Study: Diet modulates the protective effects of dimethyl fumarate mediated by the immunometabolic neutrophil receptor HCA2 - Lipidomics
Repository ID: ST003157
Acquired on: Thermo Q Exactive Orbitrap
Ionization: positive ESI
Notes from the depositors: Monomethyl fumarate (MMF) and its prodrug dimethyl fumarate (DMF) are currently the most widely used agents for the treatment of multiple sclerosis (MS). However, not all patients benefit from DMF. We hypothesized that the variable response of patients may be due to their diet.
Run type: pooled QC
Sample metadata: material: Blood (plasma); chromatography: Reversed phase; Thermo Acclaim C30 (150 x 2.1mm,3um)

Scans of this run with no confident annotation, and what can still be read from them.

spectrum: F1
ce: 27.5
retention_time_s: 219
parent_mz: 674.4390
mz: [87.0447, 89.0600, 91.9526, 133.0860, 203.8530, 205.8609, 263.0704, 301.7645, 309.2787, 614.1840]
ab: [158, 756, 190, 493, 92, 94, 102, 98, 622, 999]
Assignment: Reads as multiply charged ion. This ion alone may not settle the call.

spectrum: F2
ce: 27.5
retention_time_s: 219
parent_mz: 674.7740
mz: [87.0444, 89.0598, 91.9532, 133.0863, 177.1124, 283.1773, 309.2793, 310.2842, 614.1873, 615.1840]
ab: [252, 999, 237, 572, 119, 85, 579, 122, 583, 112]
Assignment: Small ions: 89.0598 C4H9O2+, 87.0444 C4H7O2+. The spectrum may be mixed.

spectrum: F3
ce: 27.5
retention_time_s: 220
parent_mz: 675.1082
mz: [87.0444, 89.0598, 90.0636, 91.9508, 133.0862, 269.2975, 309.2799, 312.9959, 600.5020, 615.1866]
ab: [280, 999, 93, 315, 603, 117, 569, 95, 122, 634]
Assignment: Small ions: 89.0598 C4H9O2+, 87.0444 C4H7O2+. The spectrum may be mixed.

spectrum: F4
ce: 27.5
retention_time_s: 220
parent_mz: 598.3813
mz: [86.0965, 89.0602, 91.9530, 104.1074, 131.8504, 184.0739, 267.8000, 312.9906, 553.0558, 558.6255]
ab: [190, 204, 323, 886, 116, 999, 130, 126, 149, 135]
ion: ["C5H12N+", null, null, "C5H14NO+", null, "C5H15NO4P+", null, null, null, null]
Assignment: A weak lead: LPC 24:5, C32H56NO7P, [M+H]+. This scan alone may not settle the call.

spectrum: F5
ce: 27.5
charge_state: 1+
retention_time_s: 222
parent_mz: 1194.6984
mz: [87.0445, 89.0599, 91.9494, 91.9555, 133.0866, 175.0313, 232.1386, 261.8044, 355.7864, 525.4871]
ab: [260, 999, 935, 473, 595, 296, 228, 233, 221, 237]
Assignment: Small ions: 89.0599 C4H9O2+, 87.0445 C4H7O2+.

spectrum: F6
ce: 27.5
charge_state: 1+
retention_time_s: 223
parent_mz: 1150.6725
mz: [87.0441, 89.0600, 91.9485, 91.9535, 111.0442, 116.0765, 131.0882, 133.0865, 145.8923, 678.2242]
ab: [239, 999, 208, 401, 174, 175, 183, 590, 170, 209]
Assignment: Small ions: 89.0600 C4H9O2+, 87.0441 C4H7O2+.

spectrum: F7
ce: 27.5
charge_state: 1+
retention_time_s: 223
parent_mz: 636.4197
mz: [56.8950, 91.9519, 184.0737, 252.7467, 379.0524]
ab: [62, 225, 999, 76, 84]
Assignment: Candidate ion formulas, none certain: C32H63NO9P+, score 0.09.

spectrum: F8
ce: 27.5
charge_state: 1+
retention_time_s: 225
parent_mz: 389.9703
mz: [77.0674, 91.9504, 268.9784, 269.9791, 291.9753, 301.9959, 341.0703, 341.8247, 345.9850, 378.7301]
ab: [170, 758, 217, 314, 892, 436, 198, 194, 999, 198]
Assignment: Reads as inorganic or metal-containing ion.
